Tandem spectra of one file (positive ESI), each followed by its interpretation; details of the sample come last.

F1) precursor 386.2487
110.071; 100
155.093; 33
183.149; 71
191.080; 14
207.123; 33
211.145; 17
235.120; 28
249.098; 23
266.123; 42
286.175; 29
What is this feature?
No confident formula. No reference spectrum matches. Eluted at 145 s.

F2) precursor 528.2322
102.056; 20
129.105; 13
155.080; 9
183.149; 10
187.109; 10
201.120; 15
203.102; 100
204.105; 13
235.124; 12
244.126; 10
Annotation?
Low-mass fragments fit 102.056 C4H8NO2+. No confident formula. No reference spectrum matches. Eluted at 145 s.

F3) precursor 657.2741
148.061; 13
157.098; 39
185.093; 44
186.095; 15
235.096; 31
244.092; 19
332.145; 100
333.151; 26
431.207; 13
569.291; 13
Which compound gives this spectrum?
Likely formula C27H40N6O13 ([M+H]+, ion C27H41N6O13+). This scan alone may not settle the call. Eluted at 145 s.
Assigned peaks: 569.291 C25H41N6O9+ loss of C2O4 | 244.092 C9H14N3O5+ | 185.093 C8H13N2O3+ | 157.098 C7H13N2O2+
Ranked candidates for C27H40N6O13 [M+H]+: CC(C)C(NC(=O)C(CC(=O)O)NC(=O)C1CCC(=O)N1)C(=O)N1CCCC1C(=O)NC(CO)C(=O)NC(CCC(=O)O)C(=O)O (in silico) 16% | other 84%

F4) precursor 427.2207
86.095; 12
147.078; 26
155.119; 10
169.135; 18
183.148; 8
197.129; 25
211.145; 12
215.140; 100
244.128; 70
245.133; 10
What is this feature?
Tentative composition C19H31N4O7+. This scan alone may not settle the call. Eluted at 146 s.
Assigned peaks: 244.128 C10H18N3O4+ | 215.140 C10H19N2O3+ | 211.145 C11H19N2O2+ | 197.129 C10H17N2O2+ | 183.148 C10H19N2O+ | 169.135 C9H17N2O+ | 155.119 C8H15N2O+ | 147.078 C5H11N2O3+ | 86.095 C5H12N+

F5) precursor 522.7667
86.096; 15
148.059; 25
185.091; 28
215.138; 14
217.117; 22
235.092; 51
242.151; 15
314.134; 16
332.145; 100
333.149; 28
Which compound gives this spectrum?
Low-mass fragments fit 86.096 C5H12N+. No confident formula. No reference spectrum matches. Eluted at 147 s.

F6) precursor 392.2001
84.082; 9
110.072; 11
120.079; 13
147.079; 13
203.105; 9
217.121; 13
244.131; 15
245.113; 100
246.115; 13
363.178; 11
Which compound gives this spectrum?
Low-mass fragments fit 84.082 C5H10N+. Formula candidates: C20H30N3O3S+, score 0.12. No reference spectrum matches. Eluted at 148 s.

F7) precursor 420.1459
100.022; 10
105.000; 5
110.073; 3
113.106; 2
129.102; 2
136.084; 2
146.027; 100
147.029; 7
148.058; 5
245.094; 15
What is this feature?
Likely formula C16H25N3O8S ([M+H]+, ion C16H26N3O8S+). Eluted at 148 s.
Assigned peaks: 146.027 C5H8NO2S+ | 105.000 C3H5O2S+ | 100.022 C4H6NS+

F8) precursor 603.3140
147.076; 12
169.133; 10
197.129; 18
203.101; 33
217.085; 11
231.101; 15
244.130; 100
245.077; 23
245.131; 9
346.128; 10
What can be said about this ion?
Likely CC(C)C(N)C(=O)N1CCCC1C(=O)NC(Cc1ccc(O)cc1)C(=O)N1CCCC1C(=O)NC(CCC(N)=O)C(=O)O or a close isomer (C29H42N6O8, [M+H]+). Eluted at 149 s.
Assigned peaks: 244.130 C10H18N3O4+ | 197.129 C10H17N2O2+ | 169.133 C9H17N2O+ | 147.076 C5H11N2O3+
Ranked candidates for C29H42N6O8 [M+H]+: CC(C)C(N)C(=O)N1CCCC1C(=O)NC(Cc1ccc(O)cc1)C(=O)N1CCCC1C(=O)NC(CCC(N)=O)C(=O)O 73% | other 27%

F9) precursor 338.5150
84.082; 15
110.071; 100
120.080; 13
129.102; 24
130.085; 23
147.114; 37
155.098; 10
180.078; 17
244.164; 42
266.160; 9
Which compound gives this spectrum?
Low-mass fragments fit 84.082 C5H10N+. No confident formula. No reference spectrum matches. Eluted at 150 s.

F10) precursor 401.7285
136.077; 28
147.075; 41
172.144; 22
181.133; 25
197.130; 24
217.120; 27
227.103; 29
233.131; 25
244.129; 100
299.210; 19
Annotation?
No confident formula. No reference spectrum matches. Eluted at 150 s.

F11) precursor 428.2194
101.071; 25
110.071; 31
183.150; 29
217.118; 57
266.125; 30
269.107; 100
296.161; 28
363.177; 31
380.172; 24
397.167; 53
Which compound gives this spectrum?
Low-mass fragments fit 101.071 C4H9N2O+. Formula candidates: C23H30N3O5+, score 0.16. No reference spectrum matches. Eluted at 155 s.

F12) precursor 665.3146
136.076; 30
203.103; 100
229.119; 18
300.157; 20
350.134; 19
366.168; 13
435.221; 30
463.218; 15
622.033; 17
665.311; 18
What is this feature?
Likely formula C30H44N6O11 ([M+H]+, ion C30H45N6O11+). Eluted at 158 s.
Assigned peaks: 665.311 precursor | 136.076 C8H10NO+

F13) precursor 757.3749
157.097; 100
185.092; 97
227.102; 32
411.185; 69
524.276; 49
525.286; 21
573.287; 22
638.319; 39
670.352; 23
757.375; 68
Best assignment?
Likely formula C32H52N8O13 ([M+H]+, ion C32H53N8O13+). Eluted at 159 s.
Assigned peaks: 757.375 precursor | 185.092 C8H13N2O3+ | 157.097 C7H13N2O2+

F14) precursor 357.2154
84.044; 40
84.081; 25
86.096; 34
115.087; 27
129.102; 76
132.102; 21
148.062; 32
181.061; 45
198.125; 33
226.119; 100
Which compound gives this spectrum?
Tentative composition C16H29N4O5+. Eluted at 160 s.
Assigned peaks: 226.119 C10H16N3O3+ | 181.061 C8H9N2O3+ | 148.062 C5H10NO4+ | 132.102 C6H14NO2+ | 129.102 C6H13N2O+ | 115.087 C5H11N2O+ | 86.096 C5H12N+ | 84.081 C5H10N+ | 84.044 C4H6NO+

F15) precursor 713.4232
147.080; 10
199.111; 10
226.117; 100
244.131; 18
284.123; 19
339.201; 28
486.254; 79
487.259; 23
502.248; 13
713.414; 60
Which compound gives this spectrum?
Likely formula C32H56N8O10 ([M+H]+, ion C32H57N8O10+). Class: Carboxylic acids and derivatives. This scan alone may not settle the call. Eluted at 160 s.
Assigned peaks: 713.414 precursor | 502.248 C21H36N5O9+ | 199.111 C14H15O+ | 147.080 C10H11O+

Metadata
Mass spectrometer: maXis
Setting: bioreactor
Time: 3 h
Treatment: Cholic acid
Title: Bile Acid Bioreactor Samples
Tags: Bile Acids
